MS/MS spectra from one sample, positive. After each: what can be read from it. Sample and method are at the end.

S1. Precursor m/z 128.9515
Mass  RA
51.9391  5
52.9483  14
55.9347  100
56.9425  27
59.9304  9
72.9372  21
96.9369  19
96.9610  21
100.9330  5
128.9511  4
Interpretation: Likely inorganic or metal-containing ion.

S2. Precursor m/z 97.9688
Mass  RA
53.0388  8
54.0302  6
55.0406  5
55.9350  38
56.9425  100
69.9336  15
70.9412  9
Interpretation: Likely inorganic or metal-containing ion.

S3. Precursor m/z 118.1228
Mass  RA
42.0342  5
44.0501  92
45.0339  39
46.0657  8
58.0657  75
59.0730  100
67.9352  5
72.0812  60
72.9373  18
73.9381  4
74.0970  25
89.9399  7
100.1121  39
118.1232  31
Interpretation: Likely N,N-Diethylethanolamine, CCN(CC)CCO (C6H15NO, [M+H]+). Likely class: Organonitrogen compounds.
Ranked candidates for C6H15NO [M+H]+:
- 79% N,N-Diethylethanolamine, CCN(CC)CCO
- 21% other
Peaks:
- 118.1232 = precursor
- 100.1121 = C6H14N+ (loss of H2O)
- 74.0970 = C4H12N+ (loss of C2H4O)
- 72.0812 = C4H10N+ (loss of C2H6O)
- 58.0657 = C3H8N+ (loss of C3H8O)
- 46.0657 = C2H8N+ (loss of C4H8O)
- 45.0339 = C2H5O+ (loss of C4H11N)
- 44.0501 = C2H6N+ (loss of C4H10O)
- 42.0342 = C2H4N+ (loss of C4H12O)

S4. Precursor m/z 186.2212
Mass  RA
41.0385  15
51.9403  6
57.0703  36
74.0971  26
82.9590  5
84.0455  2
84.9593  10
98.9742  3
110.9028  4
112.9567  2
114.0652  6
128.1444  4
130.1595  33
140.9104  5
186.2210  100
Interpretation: Ion formula probably C12H28N+. The call may need more than this one scan.
Peaks:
- 186.2210 = precursor
- 130.1595 = C8H20N+ (loss of C4H8)
- 74.0971 = C4H12N+
- 57.0703 = C4H9+
- 41.0385 = C3H5+

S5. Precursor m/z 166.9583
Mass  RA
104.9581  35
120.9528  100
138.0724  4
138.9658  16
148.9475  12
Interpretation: Likely inorganic or metal-containing ion.

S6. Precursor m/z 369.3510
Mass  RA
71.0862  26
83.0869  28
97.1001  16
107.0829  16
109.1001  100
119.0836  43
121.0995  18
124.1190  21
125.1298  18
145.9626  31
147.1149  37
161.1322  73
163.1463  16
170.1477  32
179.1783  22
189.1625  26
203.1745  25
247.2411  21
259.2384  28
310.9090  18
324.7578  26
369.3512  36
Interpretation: The ion is C27H45+. Much of the strong signal is not assigned to this ion.

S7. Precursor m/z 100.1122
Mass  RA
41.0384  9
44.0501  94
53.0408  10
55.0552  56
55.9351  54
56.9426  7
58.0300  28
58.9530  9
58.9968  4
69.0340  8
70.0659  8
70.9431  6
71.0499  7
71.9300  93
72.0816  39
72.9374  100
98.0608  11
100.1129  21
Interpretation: C6H14N+; most likely C6H13N as [M+H]+. No structure assigned. Much of the strong signal is not assigned to this ion.

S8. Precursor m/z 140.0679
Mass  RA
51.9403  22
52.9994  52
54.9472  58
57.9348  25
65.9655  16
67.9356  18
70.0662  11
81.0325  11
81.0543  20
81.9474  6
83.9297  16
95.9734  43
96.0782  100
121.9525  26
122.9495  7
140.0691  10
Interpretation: Ion formula probably C5H11NNaO2+. The call may need more than this one scan. Much of the strong signal is not assigned to this ion.

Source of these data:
Organism: Homo sapiens
Mass spectrometer: 6545 Q-TOF LC/MS
Study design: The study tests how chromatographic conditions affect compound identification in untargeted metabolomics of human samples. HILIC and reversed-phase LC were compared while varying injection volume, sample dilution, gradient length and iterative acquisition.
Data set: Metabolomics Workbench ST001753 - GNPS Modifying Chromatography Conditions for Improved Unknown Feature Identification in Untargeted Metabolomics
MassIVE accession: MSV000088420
